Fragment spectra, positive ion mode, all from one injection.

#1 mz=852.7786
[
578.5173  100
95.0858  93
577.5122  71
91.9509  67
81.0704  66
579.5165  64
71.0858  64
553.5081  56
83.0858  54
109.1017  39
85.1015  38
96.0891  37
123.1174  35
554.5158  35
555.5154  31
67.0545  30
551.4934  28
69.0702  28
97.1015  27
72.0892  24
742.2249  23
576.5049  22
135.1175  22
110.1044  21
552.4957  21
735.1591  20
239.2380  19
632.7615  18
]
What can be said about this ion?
By mass alone: 135.1175 C10H15+, 123.1174 C9H15+, 109.1017 C8H13+, 97.1015 C7H13+, 95.0858 C7H11+, 85.1015 C6H13+, 83.0858 C6H11+, 81.0704 C6H9+, 71.0858 C5H11+, 69.0702 C5H9+, 67.0545 C5H7+. It comes off at 20.9 min. CE 27.5.

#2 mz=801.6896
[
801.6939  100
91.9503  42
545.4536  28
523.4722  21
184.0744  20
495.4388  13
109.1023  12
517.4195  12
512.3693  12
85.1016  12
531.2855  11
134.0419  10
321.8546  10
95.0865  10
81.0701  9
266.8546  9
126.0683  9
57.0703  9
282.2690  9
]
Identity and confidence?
By mass alone: 109.1023 C8H13+, 95.0865 C7H11+, 85.1016 C6H13+, 81.0701 C6H9+, 57.0703 C4H9+. It comes off at 20.9 min. CE 27.5.

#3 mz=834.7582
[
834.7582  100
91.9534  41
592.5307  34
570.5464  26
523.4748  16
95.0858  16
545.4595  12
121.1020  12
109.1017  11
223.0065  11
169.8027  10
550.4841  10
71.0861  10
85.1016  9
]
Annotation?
Tentative composition C52H100NO6+. It comes off at 20.9 min. CE 27.5.
Peak assignments: m/z 834.7582 precursor | m/z 592.5307 C37H70NO4+ | m/z 570.5464 C35H72NO4+ | m/z 550.4841 C34H64NO4+ | m/z 523.4748 C33H63O4+ | m/z 121.1020 C9H13+ | m/z 109.1017 C8H13+ | m/z 95.0858 C7H11+ | m/z 85.1016 C6H13+ | m/z 71.0861 C5H11+

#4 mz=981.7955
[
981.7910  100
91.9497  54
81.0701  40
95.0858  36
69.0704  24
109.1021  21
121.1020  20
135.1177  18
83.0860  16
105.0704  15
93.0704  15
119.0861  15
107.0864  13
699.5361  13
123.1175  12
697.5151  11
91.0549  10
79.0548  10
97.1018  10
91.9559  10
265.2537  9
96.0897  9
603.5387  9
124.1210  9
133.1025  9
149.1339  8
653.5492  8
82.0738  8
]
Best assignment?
Tentative composition C63H106NaO6+. This ion alone may not settle the call. The spectrum may be mixed. It comes off at 20.9 min. CE 27.5.
Peak assignments: m/z 981.7910 precursor | m/z 697.5151 C45H70NaO4+ | m/z 265.2537 C18H33O+ | m/z 149.1339 C11H17+ | m/z 135.1177 C10H15+ | m/z 133.1025 C10H13+ | m/z 123.1175 C9H15+ | m/z 121.1020 C9H13+ | m/z 119.0861 C9H11+ | m/z 109.1021 C8H13+ | m/z 107.0864 C8H11+ | m/z 105.0704 C8H9+ | m/z 97.1018 C7H13+ | m/z 95.0858 C7H11+ | m/z 93.0704 C7H9+ | m/z 91.0549 C7H7+ | m/z 83.0860 C6H11+ | m/z 81.0701 C6H9+ | m/z 79.0548 C6H7+ | m/z 69.0704 C5H9+

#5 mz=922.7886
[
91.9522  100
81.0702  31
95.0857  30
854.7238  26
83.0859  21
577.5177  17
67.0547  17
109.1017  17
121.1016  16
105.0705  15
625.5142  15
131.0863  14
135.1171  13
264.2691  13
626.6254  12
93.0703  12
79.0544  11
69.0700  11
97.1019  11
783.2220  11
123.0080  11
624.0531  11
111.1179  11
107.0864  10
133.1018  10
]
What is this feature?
Tentative composition C59H104NO6+. The spectrum may be mixed. It comes off at 20.9 min. CE 27.5.
Peak assignments: m/z 854.7238 C54H96NO6+ (loss of C5H8) | m/z 626.6254 C43H80NO+ | m/z 577.5177 C37H69O4+ | m/z 264.2691 C18H34N+ | m/z 135.1171 C10H15+ | m/z 133.1018 C10H13+ | m/z 131.0863 C10H11+ | m/z 121.1016 C9H13+ | m/z 111.1179 C8H15+ | m/z 109.1017 C8H13+ | m/z 107.0864 C8H11+ | m/z 105.0705 C8H9+ | m/z 97.1019 C7H13+ | m/z 95.0857 C7H11+ | m/z 93.0703 C7H9+ | m/z 83.0859 C6H11+ | m/z 81.0702 C6H9+ | m/z 79.0544 C6H7+ | m/z 69.0700 C5H9+ | m/z 67.0547 C5H7+

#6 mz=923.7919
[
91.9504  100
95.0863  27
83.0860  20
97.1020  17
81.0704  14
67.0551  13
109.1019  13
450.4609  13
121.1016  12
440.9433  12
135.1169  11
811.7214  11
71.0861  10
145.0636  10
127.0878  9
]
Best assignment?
Tentative composition C59H104NO6+. What was isolated is the M+1 isotope of that ion. The spectrum may be mixed. It comes off at 20.9 min. CE 27.5.

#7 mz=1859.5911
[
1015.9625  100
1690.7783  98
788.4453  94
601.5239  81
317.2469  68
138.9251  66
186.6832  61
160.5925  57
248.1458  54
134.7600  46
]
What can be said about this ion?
Composition C120H212NO12+; not identified further. This ion alone may not settle the call. Much of the strong signal is not assigned to this ion. It comes off at 20.9 min. CE 27.5.

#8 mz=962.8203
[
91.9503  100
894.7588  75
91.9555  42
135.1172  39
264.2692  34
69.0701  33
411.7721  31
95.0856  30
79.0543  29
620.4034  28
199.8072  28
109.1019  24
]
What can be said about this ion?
Tentative composition C60H109NNaO6+. This ion alone may not settle the call. It comes off at 20.9 min. CE 27.5.

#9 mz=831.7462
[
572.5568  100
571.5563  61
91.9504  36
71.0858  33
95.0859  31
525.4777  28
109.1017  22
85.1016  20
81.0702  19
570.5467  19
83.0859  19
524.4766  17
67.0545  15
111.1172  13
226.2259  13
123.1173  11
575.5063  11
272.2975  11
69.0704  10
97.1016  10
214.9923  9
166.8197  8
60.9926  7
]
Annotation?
Tentative composition C53H99O6+. The spectrum may be mixed. It comes off at 20.9 min. CE 27.5.
Peak assignments: m/z 575.5063 C37H67O4+ | m/z 572.5568 C39H72O2+• | m/z 123.1173 C9H15+ | m/z 111.1172 C8H15+ | m/z 109.1017 C8H13+ | m/z 97.1016 C7H13+ | m/z 95.0859 C7H11+ | m/z 85.1016 C6H13+ | m/z 83.0859 C6H11+ | m/z 81.0702 C6H9+ | m/z 71.0858 C5H11+ | m/z 69.0704 C5H9+ | m/z 67.0545 C5H7+ | m/z 60.9926 CHO3+

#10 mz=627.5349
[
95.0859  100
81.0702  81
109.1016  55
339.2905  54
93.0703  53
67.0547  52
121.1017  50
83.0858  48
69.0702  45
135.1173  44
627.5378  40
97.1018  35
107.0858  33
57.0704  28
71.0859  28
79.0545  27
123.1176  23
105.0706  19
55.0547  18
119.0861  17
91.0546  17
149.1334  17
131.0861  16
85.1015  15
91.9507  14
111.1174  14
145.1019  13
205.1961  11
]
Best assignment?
Likely formula C41H72O5 ([M+H-H2O]+, ion C41H71O4+). It comes off at 21.0 min. CE 27.5.
Peak assignments: m/z 627.5378 precursor | m/z 339.2905 C21H39O3+ | m/z 205.1961 C15H25+ | m/z 149.1334 C11H17+ | m/z 145.1019 C11H13+ | m/z 135.1173 C10H15+ | m/z 131.0861 C10H11+ | m/z 123.1176 C9H15+ | m/z 121.1017 C9H13+ | m/z 119.0861 C9H11+ | m/z 111.1174 C8H15+ | m/z 109.1016 C8H13+ | m/z 107.0858 C8H11+ | m/z 105.0706 C8H9+ | m/z 97.1018 C7H13+ | m/z 95.0859 C7H11+ | m/z 93.0703 C7H9+ | m/z 91.0546 C7H7+ | m/z 85.1015 C6H13+ | m/z 83.0858 C6H11+ | m/z 81.0702 C6H9+ | m/z 79.0545 C6H7+ | m/z 71.0859 C5H11+ | m/z 69.0702 C5H9+ | m/z 67.0547 C5H7+ | m/z 57.0704 C4H9+ | m/z 55.0547 C4H7+

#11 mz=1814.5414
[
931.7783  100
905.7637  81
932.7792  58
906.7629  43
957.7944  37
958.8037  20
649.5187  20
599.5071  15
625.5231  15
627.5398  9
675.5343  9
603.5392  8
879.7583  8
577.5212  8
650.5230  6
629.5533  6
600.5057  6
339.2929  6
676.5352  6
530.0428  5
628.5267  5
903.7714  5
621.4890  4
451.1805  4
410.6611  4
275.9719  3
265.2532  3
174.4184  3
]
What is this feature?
Tentative composition C118H205O12+. This ion alone may not settle the call. Much of the strong signal is not assigned to this ion. It comes off at 21.0 min. CE 27.5.

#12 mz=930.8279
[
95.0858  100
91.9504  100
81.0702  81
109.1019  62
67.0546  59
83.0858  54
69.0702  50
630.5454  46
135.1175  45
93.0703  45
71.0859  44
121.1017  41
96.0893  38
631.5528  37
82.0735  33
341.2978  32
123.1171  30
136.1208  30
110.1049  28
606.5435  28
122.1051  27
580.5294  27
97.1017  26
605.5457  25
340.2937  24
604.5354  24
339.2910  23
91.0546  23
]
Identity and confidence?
By mass alone: 135.1175 C10H15+, 123.1171 C9H15+, 121.1017 C9H13+, 109.1019 C8H13+, 97.1017 C7H13+, 95.0858 C7H11+, 93.0703 C7H9+, 91.0546 C7H7+, 83.0858 C6H11+, 81.0702 C6H9+, 71.0859 C5H11+, 69.0702 C5H9+, 67.0546 C5H7+. Possible markers: 91.0546 (benzyl or tropylium). It comes off at 21.0 min. CE 27.5.

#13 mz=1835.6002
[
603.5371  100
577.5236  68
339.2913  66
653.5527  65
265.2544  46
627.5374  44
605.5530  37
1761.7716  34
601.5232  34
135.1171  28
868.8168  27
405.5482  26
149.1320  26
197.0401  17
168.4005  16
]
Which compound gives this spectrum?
Tentative composition C118H212NO12+. This ion alone may not settle the call. Much of the strong signal is not assigned to this ion. It comes off at 21.0 min. CE 27.5.

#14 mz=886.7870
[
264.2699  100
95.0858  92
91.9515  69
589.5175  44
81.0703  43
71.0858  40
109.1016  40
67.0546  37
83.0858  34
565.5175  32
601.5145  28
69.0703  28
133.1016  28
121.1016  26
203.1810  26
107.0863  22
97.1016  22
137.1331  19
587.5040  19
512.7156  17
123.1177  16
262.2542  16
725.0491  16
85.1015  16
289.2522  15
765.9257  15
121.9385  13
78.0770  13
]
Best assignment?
Tentative composition C56H104NO6+. Class: Glycerolipids. It comes off at 21.0 min. CE 27.5.
Peak assignments: m/z 589.5175 C38H69O4+ | m/z 587.5040 C38H67O4+ | m/z 565.5175 C36H69O4+ | m/z 289.2522 C20H33O+ | m/z 264.2699 C18H34N+ | m/z 262.2542 C18H32N+ | m/z 203.1810 C15H23+ | m/z 137.1331 C10H17+ | m/z 133.1016 C10H13+ | m/z 123.1177 C9H15+ | m/z 121.1016 C9H13+ | m/z 109.1016 C8H13+ | m/z 107.0863 C8H11+ | m/z 97.1016 C7H13+ | m/z 95.0858 C7H11+ | m/z 85.1015 C6H13+ | m/z 83.0858 C6H11+ | m/z 81.0703 C6H9+ | m/z 71.0858 C5H11+ | m/z 69.0703 C5H9+ | m/z 67.0546 C5H7+

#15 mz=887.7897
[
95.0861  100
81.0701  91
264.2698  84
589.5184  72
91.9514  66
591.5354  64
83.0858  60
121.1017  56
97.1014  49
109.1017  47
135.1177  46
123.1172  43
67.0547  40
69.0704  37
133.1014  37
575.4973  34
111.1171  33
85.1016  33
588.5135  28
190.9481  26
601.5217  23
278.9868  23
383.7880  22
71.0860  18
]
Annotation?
Composition C56H104NO6+; not identified further. Class: Glycerolipids. What was isolated is the M+1 isotope of that ion. It comes off at 21.0 min. CE 27.5.

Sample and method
Mass spectrometer: Thermo Q Exactive Orbitrap
Sample: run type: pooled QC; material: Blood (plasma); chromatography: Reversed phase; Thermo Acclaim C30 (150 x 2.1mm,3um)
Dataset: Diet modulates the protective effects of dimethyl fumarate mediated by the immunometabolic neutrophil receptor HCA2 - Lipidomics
